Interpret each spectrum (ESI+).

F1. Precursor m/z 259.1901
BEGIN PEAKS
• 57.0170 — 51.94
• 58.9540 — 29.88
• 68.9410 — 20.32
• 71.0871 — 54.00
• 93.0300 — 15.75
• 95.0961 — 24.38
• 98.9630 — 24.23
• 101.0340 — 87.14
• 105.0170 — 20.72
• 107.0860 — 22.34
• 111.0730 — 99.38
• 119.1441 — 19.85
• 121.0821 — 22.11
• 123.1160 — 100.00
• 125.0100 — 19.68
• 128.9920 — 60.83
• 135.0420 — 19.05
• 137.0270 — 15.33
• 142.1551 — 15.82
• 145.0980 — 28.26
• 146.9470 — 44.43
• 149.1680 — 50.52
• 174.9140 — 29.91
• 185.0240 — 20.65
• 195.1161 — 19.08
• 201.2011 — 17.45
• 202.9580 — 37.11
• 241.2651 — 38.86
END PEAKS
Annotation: Best ion formula, uncertain: C14H27O4+. Much of the strong signal is not assigned to this ion. Observed at 3153 s.

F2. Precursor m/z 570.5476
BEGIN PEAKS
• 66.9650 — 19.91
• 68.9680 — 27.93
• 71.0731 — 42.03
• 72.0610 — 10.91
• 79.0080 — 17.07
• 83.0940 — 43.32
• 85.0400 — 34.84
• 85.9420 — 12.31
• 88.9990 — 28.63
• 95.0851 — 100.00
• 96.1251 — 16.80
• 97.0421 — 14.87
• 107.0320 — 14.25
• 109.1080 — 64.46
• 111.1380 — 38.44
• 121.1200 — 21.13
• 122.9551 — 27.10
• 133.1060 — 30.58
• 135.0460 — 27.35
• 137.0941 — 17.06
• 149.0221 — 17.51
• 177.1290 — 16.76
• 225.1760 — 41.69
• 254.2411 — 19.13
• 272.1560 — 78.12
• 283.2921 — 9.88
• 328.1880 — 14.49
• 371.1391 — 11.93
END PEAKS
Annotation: Not annotated. Observed at 3154 s.

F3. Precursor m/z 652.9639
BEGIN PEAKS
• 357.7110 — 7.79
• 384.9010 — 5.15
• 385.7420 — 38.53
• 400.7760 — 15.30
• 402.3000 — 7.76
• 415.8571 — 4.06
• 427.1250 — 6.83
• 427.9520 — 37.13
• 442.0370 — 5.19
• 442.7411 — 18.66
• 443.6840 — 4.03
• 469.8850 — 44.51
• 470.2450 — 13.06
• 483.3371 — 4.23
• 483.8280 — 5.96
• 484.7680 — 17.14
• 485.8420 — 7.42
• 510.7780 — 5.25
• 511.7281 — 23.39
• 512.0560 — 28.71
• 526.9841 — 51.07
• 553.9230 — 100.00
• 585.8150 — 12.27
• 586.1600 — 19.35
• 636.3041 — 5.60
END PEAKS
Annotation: Reads as inorganic or metal-containing ion. Observed at 3155 s.

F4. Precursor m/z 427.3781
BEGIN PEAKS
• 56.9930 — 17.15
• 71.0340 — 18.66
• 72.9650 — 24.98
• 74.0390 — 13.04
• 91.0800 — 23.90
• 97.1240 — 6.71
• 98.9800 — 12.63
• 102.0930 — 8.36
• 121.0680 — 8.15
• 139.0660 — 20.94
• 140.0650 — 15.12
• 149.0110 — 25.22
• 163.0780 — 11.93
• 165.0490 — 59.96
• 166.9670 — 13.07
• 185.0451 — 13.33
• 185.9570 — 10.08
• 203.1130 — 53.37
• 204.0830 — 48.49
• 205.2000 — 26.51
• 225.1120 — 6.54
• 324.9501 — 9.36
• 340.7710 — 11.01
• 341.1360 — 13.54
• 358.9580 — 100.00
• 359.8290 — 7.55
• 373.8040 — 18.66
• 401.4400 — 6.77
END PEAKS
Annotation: Ion formula C26H51O4+; adduct and structure open. This scan alone may not settle the call. Much of the strong signal is not assigned to this ion. Observed at 3154 s.

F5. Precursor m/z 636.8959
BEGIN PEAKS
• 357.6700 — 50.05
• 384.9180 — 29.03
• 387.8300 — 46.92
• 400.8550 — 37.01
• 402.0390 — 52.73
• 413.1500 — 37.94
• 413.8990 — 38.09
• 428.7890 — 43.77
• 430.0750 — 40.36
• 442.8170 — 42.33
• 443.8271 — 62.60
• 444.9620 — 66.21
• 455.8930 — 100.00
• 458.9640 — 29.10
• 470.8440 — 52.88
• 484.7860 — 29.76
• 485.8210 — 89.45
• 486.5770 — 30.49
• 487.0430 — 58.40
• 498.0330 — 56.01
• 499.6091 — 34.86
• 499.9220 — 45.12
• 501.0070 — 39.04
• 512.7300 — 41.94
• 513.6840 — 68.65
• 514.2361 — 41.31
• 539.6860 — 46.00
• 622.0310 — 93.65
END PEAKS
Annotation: Reads as inorganic or metal-containing ion. Observed at 3153 s.

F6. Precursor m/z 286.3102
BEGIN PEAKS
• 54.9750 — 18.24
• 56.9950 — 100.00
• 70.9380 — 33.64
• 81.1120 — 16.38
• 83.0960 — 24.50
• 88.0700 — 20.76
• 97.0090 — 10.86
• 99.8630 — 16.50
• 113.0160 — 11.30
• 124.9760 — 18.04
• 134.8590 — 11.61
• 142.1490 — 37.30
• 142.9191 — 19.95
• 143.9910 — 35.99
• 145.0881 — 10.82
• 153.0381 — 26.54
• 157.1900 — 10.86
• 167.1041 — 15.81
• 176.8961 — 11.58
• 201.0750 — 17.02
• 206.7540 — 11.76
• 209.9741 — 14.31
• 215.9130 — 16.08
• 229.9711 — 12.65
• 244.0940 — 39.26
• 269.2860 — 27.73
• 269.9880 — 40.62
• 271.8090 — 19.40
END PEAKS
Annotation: Best ion formula, uncertain: C18H40NO+. Much of the strong signal is not assigned to this ion. Observed at 3155 s.

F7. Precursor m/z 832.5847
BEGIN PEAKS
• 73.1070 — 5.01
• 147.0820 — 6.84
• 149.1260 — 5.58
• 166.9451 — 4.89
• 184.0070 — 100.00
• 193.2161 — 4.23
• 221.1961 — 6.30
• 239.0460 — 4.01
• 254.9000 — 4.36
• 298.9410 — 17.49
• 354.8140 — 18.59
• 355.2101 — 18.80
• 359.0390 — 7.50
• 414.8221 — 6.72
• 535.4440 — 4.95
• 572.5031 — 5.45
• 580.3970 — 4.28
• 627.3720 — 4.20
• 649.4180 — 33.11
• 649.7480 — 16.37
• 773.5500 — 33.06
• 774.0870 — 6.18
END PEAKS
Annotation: Best ion formula, uncertain: C48H83NO8P+. Observed at 3154 s.

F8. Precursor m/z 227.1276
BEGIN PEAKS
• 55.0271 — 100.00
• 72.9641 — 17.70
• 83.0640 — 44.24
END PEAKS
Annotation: Ion formula C12H19O4+; adduct and structure open. This scan alone may not settle the call. Much of the strong signal is not assigned to this ion. Observed at 3155 s.

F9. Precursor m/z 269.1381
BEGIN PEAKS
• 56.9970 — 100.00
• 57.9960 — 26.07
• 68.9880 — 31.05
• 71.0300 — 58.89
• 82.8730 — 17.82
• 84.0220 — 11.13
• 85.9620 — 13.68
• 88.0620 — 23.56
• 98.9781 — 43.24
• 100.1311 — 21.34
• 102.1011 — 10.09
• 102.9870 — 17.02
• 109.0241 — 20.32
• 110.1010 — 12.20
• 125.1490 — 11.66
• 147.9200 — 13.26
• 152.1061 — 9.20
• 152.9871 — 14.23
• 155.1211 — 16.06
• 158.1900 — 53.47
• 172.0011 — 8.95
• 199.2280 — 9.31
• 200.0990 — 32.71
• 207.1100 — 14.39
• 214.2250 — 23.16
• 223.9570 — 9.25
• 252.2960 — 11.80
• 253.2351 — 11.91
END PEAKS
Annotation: Unknown. Observed at 3153 s.

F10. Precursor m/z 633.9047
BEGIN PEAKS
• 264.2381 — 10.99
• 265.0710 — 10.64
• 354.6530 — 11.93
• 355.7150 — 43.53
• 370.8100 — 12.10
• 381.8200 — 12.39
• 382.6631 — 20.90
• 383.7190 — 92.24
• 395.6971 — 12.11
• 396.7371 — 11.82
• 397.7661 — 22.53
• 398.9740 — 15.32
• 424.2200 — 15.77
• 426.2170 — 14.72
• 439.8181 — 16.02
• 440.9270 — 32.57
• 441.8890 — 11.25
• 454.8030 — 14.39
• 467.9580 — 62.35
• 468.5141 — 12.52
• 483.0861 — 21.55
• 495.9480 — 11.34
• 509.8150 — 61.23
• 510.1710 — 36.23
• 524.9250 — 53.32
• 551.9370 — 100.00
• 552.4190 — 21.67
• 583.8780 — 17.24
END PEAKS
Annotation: Reads as inorganic or metal-containing ion. Observed at 3155 s.

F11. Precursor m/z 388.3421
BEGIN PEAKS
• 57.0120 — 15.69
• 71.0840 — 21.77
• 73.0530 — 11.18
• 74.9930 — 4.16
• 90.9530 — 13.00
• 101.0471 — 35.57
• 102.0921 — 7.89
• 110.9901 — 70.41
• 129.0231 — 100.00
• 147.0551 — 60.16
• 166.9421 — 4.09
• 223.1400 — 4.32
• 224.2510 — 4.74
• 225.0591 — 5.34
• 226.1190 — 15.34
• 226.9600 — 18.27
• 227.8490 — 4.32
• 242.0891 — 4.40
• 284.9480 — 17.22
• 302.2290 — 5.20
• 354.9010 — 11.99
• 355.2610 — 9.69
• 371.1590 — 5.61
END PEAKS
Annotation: Best ion formula, uncertain: C22H46NO4+. Much of the strong signal is not assigned to this ion. Observed at 3153 s.

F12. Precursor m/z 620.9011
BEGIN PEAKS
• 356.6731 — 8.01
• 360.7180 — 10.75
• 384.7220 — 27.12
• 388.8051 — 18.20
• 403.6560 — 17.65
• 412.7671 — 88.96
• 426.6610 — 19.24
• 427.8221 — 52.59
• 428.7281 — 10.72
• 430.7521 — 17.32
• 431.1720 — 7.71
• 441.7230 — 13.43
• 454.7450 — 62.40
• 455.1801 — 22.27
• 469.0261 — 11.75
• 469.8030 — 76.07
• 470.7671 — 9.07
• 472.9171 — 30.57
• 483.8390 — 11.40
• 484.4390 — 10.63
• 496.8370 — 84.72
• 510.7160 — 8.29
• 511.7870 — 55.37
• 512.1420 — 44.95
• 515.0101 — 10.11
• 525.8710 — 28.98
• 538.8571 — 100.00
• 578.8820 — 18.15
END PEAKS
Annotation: Reads as inorganic or metal-containing ion. Observed at 3154 s.

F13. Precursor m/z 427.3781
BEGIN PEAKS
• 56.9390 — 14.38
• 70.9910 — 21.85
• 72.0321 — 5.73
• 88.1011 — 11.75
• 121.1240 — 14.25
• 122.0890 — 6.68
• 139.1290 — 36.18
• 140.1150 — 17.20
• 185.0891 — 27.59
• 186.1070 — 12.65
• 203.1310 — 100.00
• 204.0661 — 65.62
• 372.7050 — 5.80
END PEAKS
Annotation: Ion formula C26H51O4+; adduct and structure open. This scan alone may not settle the call. Much of the strong signal is not assigned to this ion. Observed at 3153 s.

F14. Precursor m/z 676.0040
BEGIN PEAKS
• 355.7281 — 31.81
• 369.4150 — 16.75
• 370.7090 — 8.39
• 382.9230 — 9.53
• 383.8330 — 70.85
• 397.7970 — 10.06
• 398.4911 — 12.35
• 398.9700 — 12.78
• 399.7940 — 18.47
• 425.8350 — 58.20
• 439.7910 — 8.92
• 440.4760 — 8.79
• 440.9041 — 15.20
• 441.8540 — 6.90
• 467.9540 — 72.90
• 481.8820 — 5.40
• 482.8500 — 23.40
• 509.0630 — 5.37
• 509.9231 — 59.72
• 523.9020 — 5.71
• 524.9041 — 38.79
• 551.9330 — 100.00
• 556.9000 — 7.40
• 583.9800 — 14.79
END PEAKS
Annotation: Reads as inorganic or metal-containing ion. Observed at 3154 s.

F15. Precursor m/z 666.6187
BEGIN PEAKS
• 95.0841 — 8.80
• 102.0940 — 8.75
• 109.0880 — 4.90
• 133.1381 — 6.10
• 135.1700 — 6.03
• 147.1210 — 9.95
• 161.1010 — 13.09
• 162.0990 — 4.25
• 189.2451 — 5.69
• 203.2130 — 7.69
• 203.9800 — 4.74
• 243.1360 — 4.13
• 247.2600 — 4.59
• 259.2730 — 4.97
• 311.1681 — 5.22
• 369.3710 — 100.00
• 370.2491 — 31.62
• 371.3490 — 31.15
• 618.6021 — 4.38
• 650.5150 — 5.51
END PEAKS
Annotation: Best ion formula, uncertain: C45H80NO2+. Observed at 3154 s.
Annotated peaks: 369.3710: C24H49O2+
Ranked candidates for C45H76O2 [M+NH4]+: CCCCCCCCCC=CCCCCCC(=O)OC1CCC2(C)C(=CCC3C2CCC2(C)C(C(C)C=CC(C)C(C)C)CCC32)C1, p=19%; none of these, p=81%

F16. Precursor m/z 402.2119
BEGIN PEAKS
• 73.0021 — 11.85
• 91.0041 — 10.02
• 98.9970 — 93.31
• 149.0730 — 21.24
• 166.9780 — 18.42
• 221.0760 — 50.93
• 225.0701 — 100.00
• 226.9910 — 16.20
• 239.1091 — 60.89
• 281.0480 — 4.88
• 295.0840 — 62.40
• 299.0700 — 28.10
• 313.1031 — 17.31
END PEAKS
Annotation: Reads as siloxane background ion. This scan alone may not settle the call. Observed at 3155 s.

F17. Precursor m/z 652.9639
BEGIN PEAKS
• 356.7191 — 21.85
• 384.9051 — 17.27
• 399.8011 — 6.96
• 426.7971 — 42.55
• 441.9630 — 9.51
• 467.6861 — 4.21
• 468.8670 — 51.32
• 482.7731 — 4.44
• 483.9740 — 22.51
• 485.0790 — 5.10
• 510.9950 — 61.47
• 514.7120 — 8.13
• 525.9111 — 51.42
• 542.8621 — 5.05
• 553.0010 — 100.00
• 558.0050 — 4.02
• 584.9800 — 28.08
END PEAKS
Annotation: Reads as inorganic or metal-containing ion. Observed at 3154 s.

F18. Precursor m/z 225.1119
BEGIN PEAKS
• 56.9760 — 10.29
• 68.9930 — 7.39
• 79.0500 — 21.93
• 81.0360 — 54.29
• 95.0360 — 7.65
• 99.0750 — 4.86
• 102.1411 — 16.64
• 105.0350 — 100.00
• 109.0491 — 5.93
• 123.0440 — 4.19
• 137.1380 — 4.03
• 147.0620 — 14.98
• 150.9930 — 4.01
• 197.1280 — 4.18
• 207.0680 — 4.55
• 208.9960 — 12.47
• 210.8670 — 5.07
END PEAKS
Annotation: Ion formula C12H17O4+; adduct and structure open. This scan alone may not settle the call. Observed at 3155 s.

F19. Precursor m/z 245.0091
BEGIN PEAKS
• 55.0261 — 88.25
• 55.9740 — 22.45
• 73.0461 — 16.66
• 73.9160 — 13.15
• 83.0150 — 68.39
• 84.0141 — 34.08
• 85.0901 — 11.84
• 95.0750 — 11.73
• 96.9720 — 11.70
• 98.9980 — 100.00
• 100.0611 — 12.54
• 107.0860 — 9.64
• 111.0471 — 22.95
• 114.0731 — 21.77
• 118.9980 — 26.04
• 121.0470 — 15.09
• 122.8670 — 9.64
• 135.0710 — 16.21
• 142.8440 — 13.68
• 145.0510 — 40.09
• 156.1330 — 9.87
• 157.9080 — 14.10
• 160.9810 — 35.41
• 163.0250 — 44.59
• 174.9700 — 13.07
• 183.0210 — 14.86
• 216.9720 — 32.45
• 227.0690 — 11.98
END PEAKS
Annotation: No confident match or formula. Observed at 3155 s.

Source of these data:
Species: Homo sapiens
Acquired on: Orbitrap Eclipse
Study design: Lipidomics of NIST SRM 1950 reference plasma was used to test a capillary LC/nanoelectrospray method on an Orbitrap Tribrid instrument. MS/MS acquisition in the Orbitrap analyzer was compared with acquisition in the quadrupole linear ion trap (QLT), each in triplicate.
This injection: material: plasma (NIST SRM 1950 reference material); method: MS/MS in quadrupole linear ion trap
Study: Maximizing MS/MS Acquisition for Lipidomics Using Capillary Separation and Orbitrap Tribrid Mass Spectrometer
Keywords: lipidomics, nanoLC, tribrid instrument
